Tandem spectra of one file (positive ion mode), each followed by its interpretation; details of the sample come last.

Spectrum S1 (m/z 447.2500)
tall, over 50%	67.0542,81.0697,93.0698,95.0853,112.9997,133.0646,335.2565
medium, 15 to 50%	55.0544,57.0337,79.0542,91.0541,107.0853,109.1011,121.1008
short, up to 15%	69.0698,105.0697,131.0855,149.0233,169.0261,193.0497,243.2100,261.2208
Best ion formula, uncertain: C22H40O7P+. (p = 0.54). CE 27.5.
Ranked candidates for C22H39O7P [M+H]+: CCC=CCC=CCC=CCCCCCCCC(=O)OCC(O)COP(=O)(O)OC (in silico) (17%); other (83%)

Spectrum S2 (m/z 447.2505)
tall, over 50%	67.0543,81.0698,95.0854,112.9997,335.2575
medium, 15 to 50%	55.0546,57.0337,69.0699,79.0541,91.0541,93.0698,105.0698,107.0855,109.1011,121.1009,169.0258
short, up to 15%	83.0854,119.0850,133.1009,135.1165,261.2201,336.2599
Best ion formula, uncertain: C22H40O7P+. (p = 0.54). CE 27.5.
Ranked candidates for C22H39O7P [M+H]+: CCC=CCC=CCC=CCCCCCCCC(=O)OCC(O)COP(=O)(O)OC (in silico) (17%); other (83%)

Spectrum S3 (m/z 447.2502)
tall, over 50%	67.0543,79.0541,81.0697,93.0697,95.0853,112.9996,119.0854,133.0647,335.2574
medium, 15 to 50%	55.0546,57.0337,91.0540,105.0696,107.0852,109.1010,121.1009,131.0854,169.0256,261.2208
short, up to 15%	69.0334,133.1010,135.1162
Best ion formula, uncertain: C22H40O7P+. (p = 0.54). CE 27.5.
Ranked candidates for C22H39O7P [M+H]+: CCC=CCC=CCC=CCCCCCCCC(=O)OCC(O)COP(=O)(O)OC (in silico) (17%); other (83%)

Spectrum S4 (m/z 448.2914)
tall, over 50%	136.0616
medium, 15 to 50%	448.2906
Small ions: 136.0616 C5H6N5+. Formula candidates: C23H38N5O4+ 0.76. The first would be C23H37N5O4 as [M+H]+. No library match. CE 27.5.

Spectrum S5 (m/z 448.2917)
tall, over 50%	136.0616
Small ions: 136.0616 C5H6N5+. Formula candidates: C23H38N5O4+ 0.41. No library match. CE 27.5.

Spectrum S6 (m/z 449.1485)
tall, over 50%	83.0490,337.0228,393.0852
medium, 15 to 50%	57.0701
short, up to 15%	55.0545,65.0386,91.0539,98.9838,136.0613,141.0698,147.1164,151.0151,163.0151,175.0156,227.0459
Neutral losses: C4H8 to 393.0852. Tentatively CC(C)(C)c1ccc(OP2(=O)OCC3(COP(=O)(O)OC3)CO2)c(C(C)(C)C)c1 (C19H30O8P2, [M+H]+). (p = 0.54). CE 27.5.
Ranked candidates for C19H30O8P2 [M+H]+: CC(C)(C)c1ccc(OP2(=O)OCC3(COP(=O)(O)OC3)CO2)c(C(C)(C)C)c1 (54%); other (46%)

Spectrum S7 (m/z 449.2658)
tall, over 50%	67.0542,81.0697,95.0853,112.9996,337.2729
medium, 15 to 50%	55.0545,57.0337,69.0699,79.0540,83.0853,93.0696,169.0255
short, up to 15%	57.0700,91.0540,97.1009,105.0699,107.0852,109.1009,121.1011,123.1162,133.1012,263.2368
Ion C22H42O7P+, likely [M+H]+ of C22H41O7P; structure open. (p = 0.87). CE 27.5.
Ranked candidates for C22H41O7P [M+H]+: CCCCCC=CCC=CCCCCCCCC(=O)OCC(O)COP(=O)(O)OC (50%); CCCCCC=CCC=CCCCCCCCC(=O)OC(CO)COP(=O)(O)OC (in silico) (4%); other (46%)

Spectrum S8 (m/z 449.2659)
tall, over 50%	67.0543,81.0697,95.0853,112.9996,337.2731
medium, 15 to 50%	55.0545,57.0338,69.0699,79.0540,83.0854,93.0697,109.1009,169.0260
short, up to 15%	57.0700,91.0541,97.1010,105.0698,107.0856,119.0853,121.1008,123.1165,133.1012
Ion C22H42O7P+, likely [M+H]+ of C22H41O7P; structure open. (p = 0.87). CE 27.5.
Ranked candidates for C22H41O7P [M+H]+: CCCCCC=CCC=CCCCCCCCC(=O)OCC(O)COP(=O)(O)OC (50%); CCCCCC=CCC=CCCCCCCCC(=O)OC(CO)COP(=O)(O)OC (in silico) (4%); other (46%)

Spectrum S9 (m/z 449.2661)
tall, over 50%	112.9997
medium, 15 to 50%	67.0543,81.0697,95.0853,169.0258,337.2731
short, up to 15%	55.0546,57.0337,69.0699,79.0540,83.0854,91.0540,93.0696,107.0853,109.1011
Tentatively CCCCCC=CCC=CCCCCCCCC(=O)OCC(O)COP(=O)(O)OC or a related isomer (C22H41O7P, [M+H]+). Likely class: Glycerophospholipids. (p = 0.53). CE 27.5.
Ranked candidates for C22H41O7P [M+H]+: CCCCCC=CCC=CCCCCCCCC(=O)OCC(O)COP(=O)(O)OC (53%); CCCCCC=CCC=CCCCCCCCC(=O)OC(CO)COP(=O)(O)OC (in silico) (4%); other (43%)

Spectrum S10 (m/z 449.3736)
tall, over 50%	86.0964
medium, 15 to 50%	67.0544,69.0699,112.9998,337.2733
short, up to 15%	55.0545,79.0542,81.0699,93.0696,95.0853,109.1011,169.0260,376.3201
Best ion formula, uncertain: C27H49N2O3+. (p = 0.53). CE 27.5.

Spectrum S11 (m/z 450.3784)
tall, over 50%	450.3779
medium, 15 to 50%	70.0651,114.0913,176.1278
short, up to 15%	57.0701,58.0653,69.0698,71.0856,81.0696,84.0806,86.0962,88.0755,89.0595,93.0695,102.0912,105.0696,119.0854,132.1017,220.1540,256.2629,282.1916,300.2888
Tentatively CCCCCCCCCCCCN(CCOCCOCCO)CCOCCOCCO or a related isomer (C24H51NO6, [M+H]+). (p = 0.52). CE 27.5.
Ranked candidates for C24H51NO6 [M+H]+: CCCCCCCCCCCCN(CCOCCOCCO)CCOCCOCCO (21%); other (79%)

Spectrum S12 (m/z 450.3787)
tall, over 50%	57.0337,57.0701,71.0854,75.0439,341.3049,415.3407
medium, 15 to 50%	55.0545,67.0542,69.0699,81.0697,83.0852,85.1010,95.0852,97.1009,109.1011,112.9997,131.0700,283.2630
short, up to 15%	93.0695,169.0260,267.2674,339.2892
Neutral losses: H2O + NH3 to 415.3407. Tentatively 3-(2,3-Dihydroxypropoxy)-2-hydroxypropyl stearate, CCCCCCCCCCCCCCCCCC(=O)OCC(O)COCC(O)CO or a related isomer (C24H48O6, [M+NH4]+). Likely class: Glycerolipids. (p = 0.53). CE 27.5.
Ranked candidates for C24H48O6 [M+NH4]+: 3-(2,3-Dihydroxypropoxy)-2-hydroxypropyl stearate, CCCCCCCCCCCCCCCCCC(=O)OCC(O)COCC(O)CO (53%); CCCCCCCCCCCCCCCCCC(=O)OC(CO)COCC(O)CO (9%); CC(C)CCCCCCCCCCCCCCC(=O)OCC(O)COCC(O)CO (5%); [2-(2,3-dihydroxypropoxy)-3-hydroxypropyl] octadecanoate, CCCCCCCCCCCCCCCCCC(=O)OCC(CO)OCC(O)CO (3%); other (30%)

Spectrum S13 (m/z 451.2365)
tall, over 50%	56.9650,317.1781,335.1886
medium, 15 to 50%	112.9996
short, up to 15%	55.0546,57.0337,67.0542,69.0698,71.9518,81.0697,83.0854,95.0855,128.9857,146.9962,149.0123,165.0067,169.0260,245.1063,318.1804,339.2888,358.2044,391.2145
Neutral losses: C2H4O2 to 391.2145. Small ions: 95.0855 C7H11+, 81.0697 C6H9+, 69.0698 C5H9+, 57.0337 C3H5O+, 55.0546 C4H7+. No formula scored well. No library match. CE 27.5.

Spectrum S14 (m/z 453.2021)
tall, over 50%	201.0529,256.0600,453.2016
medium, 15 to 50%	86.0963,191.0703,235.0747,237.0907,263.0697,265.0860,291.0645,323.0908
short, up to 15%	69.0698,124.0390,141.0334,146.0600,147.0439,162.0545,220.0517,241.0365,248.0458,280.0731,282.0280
Small ions: 124.0390 C6H6NO2+, 86.0963 C5H12N+, 69.0698 C5H9+. No formula scored well. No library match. CE 27.5.

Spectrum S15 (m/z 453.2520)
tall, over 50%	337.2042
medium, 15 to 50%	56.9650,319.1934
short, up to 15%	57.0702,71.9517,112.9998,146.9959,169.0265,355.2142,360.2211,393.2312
Neutral losses: C2H4O2 to 393.2312. Small ions: 57.0702 C4H9+. No formula scored well. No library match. CE 27.5.

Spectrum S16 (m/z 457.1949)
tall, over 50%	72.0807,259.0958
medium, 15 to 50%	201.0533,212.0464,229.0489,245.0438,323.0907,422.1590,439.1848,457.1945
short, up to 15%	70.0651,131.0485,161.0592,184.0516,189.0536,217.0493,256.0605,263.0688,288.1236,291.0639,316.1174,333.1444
Neutral losses: H2O to 439.1848. Small ions: 131.0485 C9H7O+, 72.0807 C4H10N+, 70.0651 C4H8N+. No formula scored well. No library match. CE 27.5.

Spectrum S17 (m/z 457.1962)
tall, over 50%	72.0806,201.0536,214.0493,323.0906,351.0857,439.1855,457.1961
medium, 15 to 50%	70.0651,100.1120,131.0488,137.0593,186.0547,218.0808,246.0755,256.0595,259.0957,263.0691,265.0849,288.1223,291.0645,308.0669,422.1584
Neutral losses: H2O to 439.1855, H2O + NH3 to 422.1584. Best ion formula, uncertain: C24H29N2O7+. (p = 0.80). CE 27.5.

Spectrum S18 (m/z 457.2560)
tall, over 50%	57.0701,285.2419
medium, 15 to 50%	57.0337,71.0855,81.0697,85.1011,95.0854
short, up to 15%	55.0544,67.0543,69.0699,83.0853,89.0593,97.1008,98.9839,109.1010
Tentatively the lipid LPG 14:0 (C20H41O9P, [M+H]+). (p = 0.67). CE 27.5.

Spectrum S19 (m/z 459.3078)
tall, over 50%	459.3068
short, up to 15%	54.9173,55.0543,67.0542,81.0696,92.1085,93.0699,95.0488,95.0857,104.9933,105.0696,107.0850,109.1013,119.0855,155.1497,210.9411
Small ions: 119.0855 C9H11+, 107.0850 C8H11+, 105.0696 C8H9+, 95.0857 C7H11+, 95.0488 C6H7O+, 93.0699 C7H9+, 81.0696 C6H9+, 67.0542 C5H7+. Formula candidates: C26H44NaO5+ 0.30. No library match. CE 27.5.

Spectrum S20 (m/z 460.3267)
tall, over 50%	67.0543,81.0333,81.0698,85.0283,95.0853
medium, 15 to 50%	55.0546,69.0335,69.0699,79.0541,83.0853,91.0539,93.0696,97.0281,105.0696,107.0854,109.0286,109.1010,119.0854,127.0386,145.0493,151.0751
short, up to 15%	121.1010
Tentatively the lipid FA 18:2 ester of glucose (C24H42O7, [M+NH4]+). (p = 0.51). CE 27.5.

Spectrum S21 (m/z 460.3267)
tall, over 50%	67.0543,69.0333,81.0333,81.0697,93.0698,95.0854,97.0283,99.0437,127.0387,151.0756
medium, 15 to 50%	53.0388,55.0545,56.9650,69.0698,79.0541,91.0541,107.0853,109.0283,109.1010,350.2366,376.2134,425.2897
Neutral losses: H2O + NH3 to 425.2897. Tentatively the lipid FA 18:2 ester of glucose (C24H42O7, [M+NH4]+). (p = 0.50). CE 27.5.

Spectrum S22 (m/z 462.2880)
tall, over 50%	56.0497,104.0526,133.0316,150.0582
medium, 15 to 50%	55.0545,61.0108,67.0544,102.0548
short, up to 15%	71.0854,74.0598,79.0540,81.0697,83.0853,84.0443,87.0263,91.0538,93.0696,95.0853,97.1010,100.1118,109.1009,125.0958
Best ion formula, uncertain: C23H44NO6S+. (p = 0.72). CE 27.5.

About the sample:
Source given for the study: Zea mays
Mass spectrometer: Q Exactive
Data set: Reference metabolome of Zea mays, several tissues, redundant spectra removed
